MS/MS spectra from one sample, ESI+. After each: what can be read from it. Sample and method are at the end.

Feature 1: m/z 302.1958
81.0690:28[C6H9+] 84.0800:23[C5H10N+] 102.0909:437[C5H12NO+] 103.0824:23 103.1033:30 111.0439:24[C6H7O2+] 123.1167:134[C9H15+] 214.9978:28 243.0739:23 302.1963:999[C15H28NO5+ precursor]
Interpretation: Ion formula probably C15H28NO5+. This scan alone may not settle the call. Confidence 0.79. Observed at 48 s.

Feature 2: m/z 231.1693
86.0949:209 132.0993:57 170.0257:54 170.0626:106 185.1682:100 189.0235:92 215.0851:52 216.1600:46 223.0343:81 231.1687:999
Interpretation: Composition C11H23N2O3+; not identified further. This scan alone may not settle the call. Observed at 52 s.

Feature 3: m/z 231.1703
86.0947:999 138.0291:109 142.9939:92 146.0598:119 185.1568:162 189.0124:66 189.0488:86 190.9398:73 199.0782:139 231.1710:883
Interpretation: Composition C11H23N2O3+; not identified further. This scan alone may not settle the call. Some main peaks are unassigned, so the spectrum may be mixed. Observed at 53 s.
